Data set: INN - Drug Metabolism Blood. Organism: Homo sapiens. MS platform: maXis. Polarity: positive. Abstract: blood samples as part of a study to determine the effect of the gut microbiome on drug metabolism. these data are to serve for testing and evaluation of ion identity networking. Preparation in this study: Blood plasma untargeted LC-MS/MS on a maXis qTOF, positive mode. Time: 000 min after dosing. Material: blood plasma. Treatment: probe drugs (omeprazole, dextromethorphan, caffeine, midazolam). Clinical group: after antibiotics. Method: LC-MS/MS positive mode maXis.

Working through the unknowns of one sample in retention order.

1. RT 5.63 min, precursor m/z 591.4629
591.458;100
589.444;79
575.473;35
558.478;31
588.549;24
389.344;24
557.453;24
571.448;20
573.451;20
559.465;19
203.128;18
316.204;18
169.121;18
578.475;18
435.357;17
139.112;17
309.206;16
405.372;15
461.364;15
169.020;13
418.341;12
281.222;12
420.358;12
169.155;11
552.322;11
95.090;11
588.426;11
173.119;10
Best ion formula, uncertain: C36H63O6+. A better scan would help confirm this.

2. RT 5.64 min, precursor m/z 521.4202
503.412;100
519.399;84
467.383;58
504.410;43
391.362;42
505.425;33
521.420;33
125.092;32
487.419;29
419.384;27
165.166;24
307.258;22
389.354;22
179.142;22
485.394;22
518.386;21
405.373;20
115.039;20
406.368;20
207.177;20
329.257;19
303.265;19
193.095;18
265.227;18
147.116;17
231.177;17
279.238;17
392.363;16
Mass differences fit H2O to 503.412. Small ions: 165.166 C12H21+.

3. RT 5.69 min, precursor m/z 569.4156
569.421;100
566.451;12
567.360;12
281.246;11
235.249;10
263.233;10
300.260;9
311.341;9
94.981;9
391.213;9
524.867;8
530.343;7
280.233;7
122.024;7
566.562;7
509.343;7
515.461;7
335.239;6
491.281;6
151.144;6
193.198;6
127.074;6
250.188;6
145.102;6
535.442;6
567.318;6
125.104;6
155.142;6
Best ion formula, uncertain: C34H58NaO5+. Another ion of the same compound would help confirm this.

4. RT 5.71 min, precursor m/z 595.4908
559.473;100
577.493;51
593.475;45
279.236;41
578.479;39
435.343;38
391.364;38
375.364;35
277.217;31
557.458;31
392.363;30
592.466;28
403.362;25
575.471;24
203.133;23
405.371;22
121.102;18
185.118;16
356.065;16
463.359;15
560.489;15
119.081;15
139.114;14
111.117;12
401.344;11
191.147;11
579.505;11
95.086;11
Best ion formula, uncertain: C36H67O6+.

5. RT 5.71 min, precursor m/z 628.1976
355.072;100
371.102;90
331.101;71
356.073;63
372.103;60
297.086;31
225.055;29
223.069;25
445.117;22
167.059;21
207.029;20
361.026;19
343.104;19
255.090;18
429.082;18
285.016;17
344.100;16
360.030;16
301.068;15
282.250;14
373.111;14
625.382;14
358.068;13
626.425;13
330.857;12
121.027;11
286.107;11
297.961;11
Reads as siloxane background ion. A better scan would help confirm this.

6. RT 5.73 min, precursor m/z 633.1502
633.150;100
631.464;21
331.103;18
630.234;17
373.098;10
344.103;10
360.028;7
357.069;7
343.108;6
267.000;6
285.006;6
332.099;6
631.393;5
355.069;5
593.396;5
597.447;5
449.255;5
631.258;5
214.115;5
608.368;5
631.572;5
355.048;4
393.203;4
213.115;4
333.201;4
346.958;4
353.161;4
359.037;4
Best ion formula, uncertain: C27H30NaO16+. Another ion of the same compound would help confirm this.

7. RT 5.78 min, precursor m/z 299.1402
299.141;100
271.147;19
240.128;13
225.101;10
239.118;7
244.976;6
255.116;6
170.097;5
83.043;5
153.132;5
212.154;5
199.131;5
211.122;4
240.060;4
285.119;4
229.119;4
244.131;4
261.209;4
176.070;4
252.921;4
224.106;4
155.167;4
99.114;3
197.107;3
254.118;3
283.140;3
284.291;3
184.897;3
Best ion formula, uncertain: C17H19N2O3+. A better scan would help confirm this.
Assigned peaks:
170.097 = C12H12N+
176.070 = C10H10NO2+
197.107 = C13H13N2+
211.122 = C14H15N2+
224.106 = C15H14NO+
225.101 = C14H13N2O+
239.118 = C15H15N2O+
244.131 = C15H18NO2+
254.118 = C16H16NO2+
255.116 = C15H15N2O2+
271.147 = C16H19N2O2+
299.141 = precursor

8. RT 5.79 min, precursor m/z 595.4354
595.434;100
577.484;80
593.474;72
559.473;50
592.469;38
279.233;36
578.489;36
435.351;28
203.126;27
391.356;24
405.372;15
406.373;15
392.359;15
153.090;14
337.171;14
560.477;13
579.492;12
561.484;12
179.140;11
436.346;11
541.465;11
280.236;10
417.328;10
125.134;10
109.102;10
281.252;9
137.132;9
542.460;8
Mass differences fit C8H13NO5 to 392.359. Small ions: 125.134 C9H17+, 109.102 C8H13+.

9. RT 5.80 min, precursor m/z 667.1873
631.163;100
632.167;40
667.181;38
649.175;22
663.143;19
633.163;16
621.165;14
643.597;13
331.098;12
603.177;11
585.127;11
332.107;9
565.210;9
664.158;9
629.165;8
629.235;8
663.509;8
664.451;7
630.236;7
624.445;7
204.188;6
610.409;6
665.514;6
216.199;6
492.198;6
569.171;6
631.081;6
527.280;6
Mass differences fit H2O to 649.175, 2 H2O to 631.163. Formula candidates: C22H39N2O19S+ (score 0.26, explains 71%).

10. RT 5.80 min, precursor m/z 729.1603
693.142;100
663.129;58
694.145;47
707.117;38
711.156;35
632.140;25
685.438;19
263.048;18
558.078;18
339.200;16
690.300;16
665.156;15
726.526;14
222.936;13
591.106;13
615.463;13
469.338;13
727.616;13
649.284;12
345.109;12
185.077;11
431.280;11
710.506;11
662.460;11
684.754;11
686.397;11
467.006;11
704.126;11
Mass differences fit 2 H2O to 693.142. Formula candidates: C32H34NaO18+ (score 0.13, explains 66%).

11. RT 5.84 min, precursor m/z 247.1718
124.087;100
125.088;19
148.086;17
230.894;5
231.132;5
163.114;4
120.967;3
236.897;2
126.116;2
Best ion formula, uncertain: C16H23O2+. A better scan would help confirm this.

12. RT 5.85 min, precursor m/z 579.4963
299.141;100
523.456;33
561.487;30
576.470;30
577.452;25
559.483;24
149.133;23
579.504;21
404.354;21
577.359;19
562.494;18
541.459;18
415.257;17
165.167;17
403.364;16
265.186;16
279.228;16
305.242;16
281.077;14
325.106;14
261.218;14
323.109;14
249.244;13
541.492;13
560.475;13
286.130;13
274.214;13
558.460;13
Best ion formula, uncertain: C36H67O5+. A better scan would help confirm this.

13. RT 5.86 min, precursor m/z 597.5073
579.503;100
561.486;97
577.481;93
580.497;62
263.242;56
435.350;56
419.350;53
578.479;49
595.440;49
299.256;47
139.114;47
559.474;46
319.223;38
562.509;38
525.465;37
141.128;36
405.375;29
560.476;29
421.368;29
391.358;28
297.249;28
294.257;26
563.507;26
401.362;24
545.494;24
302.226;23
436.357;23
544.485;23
Best ion formula, uncertain: C36H69O6+.

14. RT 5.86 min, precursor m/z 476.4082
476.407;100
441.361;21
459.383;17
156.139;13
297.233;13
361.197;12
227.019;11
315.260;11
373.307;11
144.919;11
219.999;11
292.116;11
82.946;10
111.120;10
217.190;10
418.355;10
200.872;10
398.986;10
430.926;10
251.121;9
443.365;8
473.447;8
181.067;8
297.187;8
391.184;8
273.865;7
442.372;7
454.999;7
Best ion formula, uncertain: C28H55NNaO3+. Another ion of the same compound would help confirm this.

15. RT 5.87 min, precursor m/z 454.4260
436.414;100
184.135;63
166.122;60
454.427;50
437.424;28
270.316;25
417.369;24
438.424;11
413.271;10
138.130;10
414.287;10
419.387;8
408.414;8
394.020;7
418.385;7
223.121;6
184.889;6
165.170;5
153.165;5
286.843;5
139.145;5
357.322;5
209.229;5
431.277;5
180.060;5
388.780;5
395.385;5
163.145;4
[M+H]+ of C28H55NO3; a weak lead is 10-(octadecylamino)-10-oxodecanoic acid, CCCCCCCCCCCCCCCCCCNC(=O)CCCCCCCCC(=O)O or something close to it.
Possible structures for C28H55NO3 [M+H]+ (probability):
10-(octadecylamino)-10-oxodecanoic acid, CCCCCCCCCCCCCCCCCCNC(=O)CCCCCCCCC(=O)O (62%)
other (38%)
Assigned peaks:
153.165 = C11H21+
166.122 = C10H16NO+
184.135 = C10H18NO2+
270.316 = C18H40N+
395.385 = C26H51O2+
419.387 = C28H51O2+
436.414 = C28H54NO2+
454.427 = precursor
